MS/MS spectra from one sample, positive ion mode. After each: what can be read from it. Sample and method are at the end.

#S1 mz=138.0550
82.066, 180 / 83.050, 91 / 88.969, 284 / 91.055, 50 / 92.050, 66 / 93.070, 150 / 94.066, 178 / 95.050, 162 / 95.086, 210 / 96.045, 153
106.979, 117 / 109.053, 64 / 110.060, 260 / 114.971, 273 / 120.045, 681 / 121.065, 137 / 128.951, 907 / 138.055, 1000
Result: Fragment formulas: 120.045 C7H6NO+, 110.060 C6H8NO+. The ion is C7H8NO2+. RT 4.7 min.

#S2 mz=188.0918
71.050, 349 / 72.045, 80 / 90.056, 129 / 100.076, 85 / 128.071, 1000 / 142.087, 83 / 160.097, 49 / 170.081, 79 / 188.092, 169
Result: Peaks explained: 142.087 C7H12NO2+, 128.071 C6H10NO2+, 100.076 C5H10NO+, 90.056 C3H8NO2+, 72.045 C3H6NO+, 71.050 C4H7O+. Likely formula C8H13NO4 ([M+H]+, ion C8H14NO4+). RT 5.1 min.

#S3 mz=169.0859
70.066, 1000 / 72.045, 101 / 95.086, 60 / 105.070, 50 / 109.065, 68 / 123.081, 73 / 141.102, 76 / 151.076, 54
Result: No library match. No confident formula. Small ions: 151.076 C9H11O2+, 123.081 C8H11O+, 109.065 C7H9O+, 105.070 C8H9+, 95.086 C7H11+. RT 5.0 min.

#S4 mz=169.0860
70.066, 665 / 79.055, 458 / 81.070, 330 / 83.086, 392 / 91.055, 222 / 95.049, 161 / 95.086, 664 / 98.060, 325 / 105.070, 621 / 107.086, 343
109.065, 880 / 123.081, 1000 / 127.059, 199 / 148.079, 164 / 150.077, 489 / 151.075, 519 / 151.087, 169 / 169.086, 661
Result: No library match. No confident formula. Mass differences fit CH2O2 to 123.081, C2H4O2 to 109.065, CH2O2 + H2O to 105.070, C2H2O3 to 95.086. Small ions: 123.081 C8H11O+, 109.065 C7H9O+, 107.086 C8H11+, 105.070 C8H9+, 95.086 C7H11+, 83.086 C6H11+, 81.070 C6H9+, 79.055 C6H7+. RT 4.0 min.

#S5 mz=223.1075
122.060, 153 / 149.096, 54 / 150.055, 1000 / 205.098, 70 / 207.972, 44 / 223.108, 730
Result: Main product ions: 205.098 C11H13N2O2+, 150.055 C8H8NO2+, 122.060 C7H8NO+. Likely formula C11H14N2O3 ([M+H]+, ion C11H15N2O3+). RT 5.0 min.

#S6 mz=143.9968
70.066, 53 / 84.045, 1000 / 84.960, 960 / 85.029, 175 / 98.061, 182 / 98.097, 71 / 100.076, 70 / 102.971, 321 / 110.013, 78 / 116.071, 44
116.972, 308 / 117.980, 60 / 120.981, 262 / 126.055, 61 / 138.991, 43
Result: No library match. No confident formula. RT 4.6 min.

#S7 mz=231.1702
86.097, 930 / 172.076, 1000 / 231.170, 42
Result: Likely formula C11H22N2O3 ([M+H]+, ion C11H23N2O3+). RT 4.1 min.

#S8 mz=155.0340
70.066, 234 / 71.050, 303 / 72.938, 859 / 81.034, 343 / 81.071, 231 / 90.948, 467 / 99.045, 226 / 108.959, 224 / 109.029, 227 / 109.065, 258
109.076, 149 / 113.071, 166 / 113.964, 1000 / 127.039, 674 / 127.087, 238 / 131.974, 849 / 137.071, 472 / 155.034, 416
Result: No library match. No confident formula. Mass differences fit CO to 127.039, CH2O2 to 109.029, C2H2O3 to 81.034. Small ions: 127.039 C6H7O3+, 109.029 C6H5O2+, 99.045 C5H7O2+, 81.034 C5H5O+. RT 4.2 min.

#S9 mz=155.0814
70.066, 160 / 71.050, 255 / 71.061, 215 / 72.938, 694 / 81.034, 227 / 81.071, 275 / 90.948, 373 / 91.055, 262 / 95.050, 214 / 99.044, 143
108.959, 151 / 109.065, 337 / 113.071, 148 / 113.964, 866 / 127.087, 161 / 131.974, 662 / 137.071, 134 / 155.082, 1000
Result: Fragment formulas: 81.071 C6H9+, 81.034 C5H5O+, 71.050 C4H7O+. Likely formula C7H10N2O2 ([M+H]+, ion C7H11N2O2+). RT 4.6 min.

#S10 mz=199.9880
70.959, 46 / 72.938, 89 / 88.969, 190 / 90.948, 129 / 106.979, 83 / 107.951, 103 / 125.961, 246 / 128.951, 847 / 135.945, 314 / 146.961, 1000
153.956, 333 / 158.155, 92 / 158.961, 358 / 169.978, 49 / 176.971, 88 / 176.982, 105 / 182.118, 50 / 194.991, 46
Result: Likely inorganic or metal-containing ion. RT 4.8 min.

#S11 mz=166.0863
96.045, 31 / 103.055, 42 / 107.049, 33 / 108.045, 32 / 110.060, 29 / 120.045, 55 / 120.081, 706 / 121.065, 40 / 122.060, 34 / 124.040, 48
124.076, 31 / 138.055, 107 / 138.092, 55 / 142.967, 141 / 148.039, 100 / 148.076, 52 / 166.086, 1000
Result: Tentatively Phenylalanine, NC(Cc1ccccc1)C(=O)O (C9H11NO2, [M+H]+). RT 4.7 min.
Possible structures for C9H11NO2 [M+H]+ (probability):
Phenylalanine, NC(Cc1ccccc1)C(=O)O, p=65%
not listed, p=35%

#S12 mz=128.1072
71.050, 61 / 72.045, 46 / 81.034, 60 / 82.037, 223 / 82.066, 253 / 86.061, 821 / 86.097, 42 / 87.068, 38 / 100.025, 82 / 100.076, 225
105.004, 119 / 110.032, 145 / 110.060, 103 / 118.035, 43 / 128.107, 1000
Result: Likely formula C7H13NO ([M+H]+, ion C7H14NO+). RT 4.6 min.

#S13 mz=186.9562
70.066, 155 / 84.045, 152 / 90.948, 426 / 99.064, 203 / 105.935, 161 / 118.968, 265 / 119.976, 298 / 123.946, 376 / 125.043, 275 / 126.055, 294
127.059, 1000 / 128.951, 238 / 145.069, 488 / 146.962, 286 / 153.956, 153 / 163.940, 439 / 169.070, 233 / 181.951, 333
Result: Reads as iron adduct ion (FeC4H5NO4+). RT 4.3 min.

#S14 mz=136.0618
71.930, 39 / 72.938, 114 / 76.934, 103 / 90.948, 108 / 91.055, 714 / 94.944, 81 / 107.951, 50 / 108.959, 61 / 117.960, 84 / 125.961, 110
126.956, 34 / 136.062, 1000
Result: Best ion formula, uncertain: C5H6N5+. RT 4.0 min.

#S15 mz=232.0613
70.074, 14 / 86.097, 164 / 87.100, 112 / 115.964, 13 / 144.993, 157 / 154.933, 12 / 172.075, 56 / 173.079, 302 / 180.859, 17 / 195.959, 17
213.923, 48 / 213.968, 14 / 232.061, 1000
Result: Fragments: 173.079 C6H14NaO4+, 144.993 C3H6NaO3S+, 86.097 C5H12N+. Likely formula C7H15NO4S ([M+Na]+, ion C7H15NNaO4S+). RT 4.1 min.

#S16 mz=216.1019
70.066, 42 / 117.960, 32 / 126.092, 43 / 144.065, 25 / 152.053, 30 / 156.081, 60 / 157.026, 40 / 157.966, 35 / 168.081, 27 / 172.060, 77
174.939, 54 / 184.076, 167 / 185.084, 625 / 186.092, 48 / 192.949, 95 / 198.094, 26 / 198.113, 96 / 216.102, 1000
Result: Likely formula C13H13NO2 ([M+H]+, ion C13H14NO2+). RT 4.6 min.

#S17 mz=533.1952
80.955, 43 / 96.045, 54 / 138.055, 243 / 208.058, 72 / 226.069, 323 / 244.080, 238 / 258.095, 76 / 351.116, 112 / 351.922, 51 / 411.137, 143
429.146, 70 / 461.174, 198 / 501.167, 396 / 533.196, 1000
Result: Fragments: 461.174 C17H30N2NaO11+, 244.080 C8H15NNaO6+, 226.069 C8H13NNaO5+, 138.055 C7H8NO2+. Likely formula C20H34N2O13 ([M+Na]+, ion C20H34N2NaO13+). Likely class: Organooxygen compounds. RT 4.2 min.
Possible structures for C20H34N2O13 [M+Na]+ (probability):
COC1OC(CO)C(OC2OC(CO)C(O)C(O)C2NC(C)=O)C(OC(C)C(=O)O)C1NC(C)=O (in silico), p=18%
not listed, p=82%

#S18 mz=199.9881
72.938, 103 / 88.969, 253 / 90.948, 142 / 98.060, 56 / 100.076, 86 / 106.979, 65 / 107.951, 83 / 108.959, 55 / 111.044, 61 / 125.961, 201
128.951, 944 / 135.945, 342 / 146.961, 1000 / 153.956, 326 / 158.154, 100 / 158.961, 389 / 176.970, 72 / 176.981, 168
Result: Likely inorganic or metal-containing ion. RT 4.4 min.

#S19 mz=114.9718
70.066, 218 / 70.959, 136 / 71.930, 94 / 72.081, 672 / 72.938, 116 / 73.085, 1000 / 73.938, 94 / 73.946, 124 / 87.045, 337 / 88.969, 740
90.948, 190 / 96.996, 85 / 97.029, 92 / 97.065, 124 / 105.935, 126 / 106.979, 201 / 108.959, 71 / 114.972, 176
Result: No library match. No confident formula. RT 5.0 min.

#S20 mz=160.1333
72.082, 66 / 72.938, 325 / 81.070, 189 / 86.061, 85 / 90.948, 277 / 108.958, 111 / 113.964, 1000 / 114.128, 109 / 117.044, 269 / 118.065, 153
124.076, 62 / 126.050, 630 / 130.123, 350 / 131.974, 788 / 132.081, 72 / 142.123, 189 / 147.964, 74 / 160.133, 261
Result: The ion is C8H18NO2+. Much of the strong signal is not assigned to this ion. RT 4.9 min.

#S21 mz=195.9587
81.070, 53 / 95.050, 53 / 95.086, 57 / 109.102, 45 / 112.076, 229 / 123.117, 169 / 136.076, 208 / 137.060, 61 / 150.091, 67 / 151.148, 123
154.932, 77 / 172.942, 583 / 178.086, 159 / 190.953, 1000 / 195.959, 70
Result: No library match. No confident formula. RT 4.3 min.

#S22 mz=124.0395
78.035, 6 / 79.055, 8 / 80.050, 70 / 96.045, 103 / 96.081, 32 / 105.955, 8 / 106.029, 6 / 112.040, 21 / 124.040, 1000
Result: Likely nicotinic acid, O=C(O)c1cccnc1 or a close isomer (C6H5NO2, [M+H]+). Likely class: Pyridines and derivatives. RT 4.4 min.
Possible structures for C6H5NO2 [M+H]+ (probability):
nicotinic acid, O=C(O)c1cccnc1, p=18%
Isonicotinic acid, O=C(O)c1ccncc1, p=7%
1,4-dihydrofuro[3,4-b]pyrrol-6-one, O=C1OCc2cc[nH]c21, p=3%
not listed, p=72%

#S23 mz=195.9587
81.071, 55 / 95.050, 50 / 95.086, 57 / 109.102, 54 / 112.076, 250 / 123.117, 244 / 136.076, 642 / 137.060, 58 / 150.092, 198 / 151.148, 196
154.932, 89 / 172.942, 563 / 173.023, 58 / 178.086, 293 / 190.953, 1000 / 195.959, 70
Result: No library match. No confident formula. RT 4.7 min.

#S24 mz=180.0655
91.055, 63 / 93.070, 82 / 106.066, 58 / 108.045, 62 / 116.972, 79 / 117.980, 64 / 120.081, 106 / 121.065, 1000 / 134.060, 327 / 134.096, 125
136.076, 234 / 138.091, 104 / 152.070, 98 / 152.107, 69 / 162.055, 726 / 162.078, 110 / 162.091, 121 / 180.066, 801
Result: Fragment formulas: 162.055 C9H8NO2+, 134.060 C8H8NO+, 121.065 C8H9O+. Likely formula C9H9NO3 ([M+H]+, ion C9H10NO3+). RT 4.1 min.
Possible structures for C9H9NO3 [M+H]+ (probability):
N-(4-hydroxyphenyl)-2-oxopropanamide, CC(=O)C(=O)Nc1ccc(O)cc1, p=29%
not listed, p=71%

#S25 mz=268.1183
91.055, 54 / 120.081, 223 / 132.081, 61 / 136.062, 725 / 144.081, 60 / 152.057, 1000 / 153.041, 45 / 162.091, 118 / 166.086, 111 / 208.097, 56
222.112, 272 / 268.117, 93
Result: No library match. No confident formula. Mass differences fit CH2O2 to 222.112. Small ions: 162.091 C10H12NO+, 144.081 C10H10N+, 136.062 C5H6N5+, 132.081 C9H10N+, 120.081 C8H10N+, 91.055 C7H7+. Possible markers: 136.062 (protonated adenine), 120.081 (phenylalanine immonium). RT 4.4 min.

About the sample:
Organism or sample type: Streptomyces scabiei
Mass spectrometer: Q Exactive
Extract: ethyl acetate
Genotype: wild type
Strain: 87.22
Medium: modified YMS agar
Study: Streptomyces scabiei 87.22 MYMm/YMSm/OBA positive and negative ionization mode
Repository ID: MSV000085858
